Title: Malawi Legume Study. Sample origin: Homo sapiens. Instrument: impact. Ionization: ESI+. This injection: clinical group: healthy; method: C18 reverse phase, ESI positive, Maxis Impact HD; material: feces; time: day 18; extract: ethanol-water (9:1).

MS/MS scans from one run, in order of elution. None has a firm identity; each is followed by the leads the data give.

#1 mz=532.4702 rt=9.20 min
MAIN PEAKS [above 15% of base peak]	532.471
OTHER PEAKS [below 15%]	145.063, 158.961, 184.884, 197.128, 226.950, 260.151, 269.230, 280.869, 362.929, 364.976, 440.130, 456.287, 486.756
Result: Ion formula C32H63NNaO3+; adduct and structure open. Another ion of the same compound would help confirm this.

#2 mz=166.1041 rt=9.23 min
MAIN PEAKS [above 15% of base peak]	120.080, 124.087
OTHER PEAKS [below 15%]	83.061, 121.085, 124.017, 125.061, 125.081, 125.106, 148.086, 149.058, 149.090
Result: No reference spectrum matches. Formula: undetermined.

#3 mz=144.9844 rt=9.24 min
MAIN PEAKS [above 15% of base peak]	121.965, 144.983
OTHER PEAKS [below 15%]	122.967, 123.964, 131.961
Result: Likely inorganic or metal-containing ion. Confidence 0.80.

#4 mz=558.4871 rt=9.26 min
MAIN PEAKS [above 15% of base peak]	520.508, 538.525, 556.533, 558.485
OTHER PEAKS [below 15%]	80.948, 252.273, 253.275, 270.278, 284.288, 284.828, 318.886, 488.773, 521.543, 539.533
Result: Ion formula C34H65NNaO3+; adduct and structure open. Another ion of the same compound would help confirm this.

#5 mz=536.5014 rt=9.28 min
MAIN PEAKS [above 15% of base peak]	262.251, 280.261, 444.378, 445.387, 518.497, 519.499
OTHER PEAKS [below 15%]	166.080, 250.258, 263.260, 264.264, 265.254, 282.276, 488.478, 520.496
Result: Ion C34H66NO3+, likely [M+H]+ of C34H65NO3; structure open. Confidence 0.80.
Peak formulas, by exact mass: 262.251 = C18H32N+ | 265.254 = C18H33O+ | 518.497 = C34H64NO2+

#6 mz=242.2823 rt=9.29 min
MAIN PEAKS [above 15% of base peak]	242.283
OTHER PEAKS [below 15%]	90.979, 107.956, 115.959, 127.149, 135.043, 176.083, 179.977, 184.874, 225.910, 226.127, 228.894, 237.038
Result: Ion formula probably C16H36N+. A better scan would help confirm this.

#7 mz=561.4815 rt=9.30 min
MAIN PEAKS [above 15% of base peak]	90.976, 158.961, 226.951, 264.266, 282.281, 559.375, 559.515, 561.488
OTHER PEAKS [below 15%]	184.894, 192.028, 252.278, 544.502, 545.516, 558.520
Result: Ion formula probably C34H66NaO4+. Another ion of the same compound would help confirm this. Much of the strong signal is not assigned to this ion.

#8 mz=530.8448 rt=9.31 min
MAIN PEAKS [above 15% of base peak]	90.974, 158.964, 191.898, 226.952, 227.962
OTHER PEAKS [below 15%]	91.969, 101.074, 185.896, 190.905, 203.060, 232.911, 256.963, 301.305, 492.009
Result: Likely inorganic or metal-containing ion. A better scan would help confirm this. Confidence 0.64.

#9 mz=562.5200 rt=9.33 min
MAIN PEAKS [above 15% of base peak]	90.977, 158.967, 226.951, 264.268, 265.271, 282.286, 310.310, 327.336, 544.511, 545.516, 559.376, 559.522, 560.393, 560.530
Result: Ion formula C36H68NO3+; adduct and structure open. A better scan would help confirm this.

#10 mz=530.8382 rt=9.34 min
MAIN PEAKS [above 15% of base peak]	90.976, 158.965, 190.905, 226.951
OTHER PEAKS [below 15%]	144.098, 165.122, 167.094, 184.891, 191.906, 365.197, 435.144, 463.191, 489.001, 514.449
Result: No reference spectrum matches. Formula: undetermined.

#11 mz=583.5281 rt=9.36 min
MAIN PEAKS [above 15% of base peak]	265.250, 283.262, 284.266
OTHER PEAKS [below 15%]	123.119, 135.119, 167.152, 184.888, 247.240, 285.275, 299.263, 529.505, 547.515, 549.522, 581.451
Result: Ion formula C36H71O5+; adduct and structure open. A better scan would help confirm this.

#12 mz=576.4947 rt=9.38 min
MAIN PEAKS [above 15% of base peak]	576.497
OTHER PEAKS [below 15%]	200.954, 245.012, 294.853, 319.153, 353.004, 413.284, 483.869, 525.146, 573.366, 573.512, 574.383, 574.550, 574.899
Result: Ion formula C34H67NNaO4+; adduct and structure open. Another ion of the same compound would help confirm this.

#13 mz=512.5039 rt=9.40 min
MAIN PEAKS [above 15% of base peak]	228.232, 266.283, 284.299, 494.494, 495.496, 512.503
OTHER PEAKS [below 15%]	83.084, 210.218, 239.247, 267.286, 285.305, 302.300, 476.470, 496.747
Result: Ion formula C32H66NO3+; adduct and structure open. A better scan would help confirm this.

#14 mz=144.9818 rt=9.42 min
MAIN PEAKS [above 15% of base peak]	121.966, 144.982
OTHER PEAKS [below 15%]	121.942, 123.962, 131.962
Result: Likely inorganic or metal-containing ion. Confidence 0.80.

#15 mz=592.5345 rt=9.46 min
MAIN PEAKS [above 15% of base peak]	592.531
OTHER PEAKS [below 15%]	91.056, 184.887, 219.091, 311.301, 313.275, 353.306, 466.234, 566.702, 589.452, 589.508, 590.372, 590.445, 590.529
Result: Ion formula probably C37H70NO4+. A better scan would help confirm this.

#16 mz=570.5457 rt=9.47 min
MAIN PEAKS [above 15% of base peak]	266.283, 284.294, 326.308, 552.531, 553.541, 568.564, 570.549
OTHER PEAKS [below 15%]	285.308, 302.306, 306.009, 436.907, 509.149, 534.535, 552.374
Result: A weak lead: Cer 35:0;O3, C35H71NO4, [M+H]+.

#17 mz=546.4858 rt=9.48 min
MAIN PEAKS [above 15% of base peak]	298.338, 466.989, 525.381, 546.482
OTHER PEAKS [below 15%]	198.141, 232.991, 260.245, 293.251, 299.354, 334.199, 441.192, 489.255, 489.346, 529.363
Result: Ion formula C33H65NNaO3+; adduct and structure open. Another ion of the same compound would help confirm this.

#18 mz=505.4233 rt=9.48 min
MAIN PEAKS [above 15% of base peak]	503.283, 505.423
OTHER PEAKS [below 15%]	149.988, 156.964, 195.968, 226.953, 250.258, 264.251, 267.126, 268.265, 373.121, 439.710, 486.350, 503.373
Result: Ion formula probably C30H58NaO4+. Another ion of the same compound would help confirm this.

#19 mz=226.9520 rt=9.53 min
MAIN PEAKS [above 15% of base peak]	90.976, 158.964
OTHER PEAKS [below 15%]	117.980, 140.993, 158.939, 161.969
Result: Likely inorganic or metal-containing ion. Confidence 0.80.

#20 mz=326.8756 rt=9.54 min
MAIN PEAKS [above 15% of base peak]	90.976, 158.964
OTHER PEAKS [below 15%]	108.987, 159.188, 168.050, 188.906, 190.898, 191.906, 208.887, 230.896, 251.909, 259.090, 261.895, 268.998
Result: Likely salt cluster ion: C2H4O4Cl2F3Na3K+. Confidence 0.97.

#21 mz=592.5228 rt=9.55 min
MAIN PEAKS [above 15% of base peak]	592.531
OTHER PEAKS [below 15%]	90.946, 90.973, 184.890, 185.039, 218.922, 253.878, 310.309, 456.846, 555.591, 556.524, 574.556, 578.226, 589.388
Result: Ion formula probably C35H71NNaO4+. Another ion of the same compound would help confirm this.

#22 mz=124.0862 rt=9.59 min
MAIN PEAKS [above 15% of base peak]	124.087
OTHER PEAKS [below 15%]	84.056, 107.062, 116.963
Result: Ion formula probably C6H10N3+. Confidence 0.59.
Chance of each structure for C6H9N3 [M+H]+: 11% benzene-1,2,4-triamine, Nc1ccc(N)c(N)c1 | 5% benzene-1,3,5-triamine, Nc1cc(N)cc(N)c1 | 84% not listed
Peak formulas, by exact mass: 84.056 = C3H6N3+ | 107.062 = C6H7N2+ | 124.087 = C6H10N3+ (precursor)

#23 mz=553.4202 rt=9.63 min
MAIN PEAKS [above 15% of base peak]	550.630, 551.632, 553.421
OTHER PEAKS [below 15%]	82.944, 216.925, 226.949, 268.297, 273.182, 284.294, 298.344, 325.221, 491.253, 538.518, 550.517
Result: Ion formula probably C34H58NaO4+. A better scan would help confirm this. Much of the strong signal is not assigned to this ion.

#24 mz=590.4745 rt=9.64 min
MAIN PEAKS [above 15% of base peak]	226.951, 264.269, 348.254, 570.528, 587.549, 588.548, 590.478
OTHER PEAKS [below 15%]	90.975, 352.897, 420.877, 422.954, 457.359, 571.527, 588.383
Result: Ion formula probably C36H64NO5+. A better scan would help confirm this. Much of the strong signal is not assigned to this ion.

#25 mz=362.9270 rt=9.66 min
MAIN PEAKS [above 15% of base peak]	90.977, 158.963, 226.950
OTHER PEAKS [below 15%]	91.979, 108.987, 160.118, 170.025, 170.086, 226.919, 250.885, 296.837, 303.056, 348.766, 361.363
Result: Likely inorganic or metal-containing ion. Confidence 0.80.

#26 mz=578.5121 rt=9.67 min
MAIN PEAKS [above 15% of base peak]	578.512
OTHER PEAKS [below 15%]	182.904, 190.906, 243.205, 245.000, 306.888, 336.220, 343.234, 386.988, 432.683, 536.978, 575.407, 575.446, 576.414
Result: Ion formula C34H69NNaO4+; adduct and structure open. Another ion of the same compound would help confirm this.

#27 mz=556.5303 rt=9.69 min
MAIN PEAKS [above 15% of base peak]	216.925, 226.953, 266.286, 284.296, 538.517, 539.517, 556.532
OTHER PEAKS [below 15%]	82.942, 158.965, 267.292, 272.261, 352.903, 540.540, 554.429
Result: A weak lead: Cer 34:0;O3, C34H69NO4, [M+H]+.

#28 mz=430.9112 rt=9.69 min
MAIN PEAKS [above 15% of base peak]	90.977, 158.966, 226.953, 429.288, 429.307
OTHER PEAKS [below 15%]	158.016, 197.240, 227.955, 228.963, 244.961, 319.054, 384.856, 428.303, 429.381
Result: Likely inorganic or metal-containing ion. A better scan would help confirm this. Confidence 0.71.

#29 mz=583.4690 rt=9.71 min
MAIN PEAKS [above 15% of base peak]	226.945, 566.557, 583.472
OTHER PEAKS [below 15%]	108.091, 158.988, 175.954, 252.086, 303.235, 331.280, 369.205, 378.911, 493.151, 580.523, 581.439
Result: Ion formula probably C36H64NaO4+. Another ion of the same compound would help confirm this.
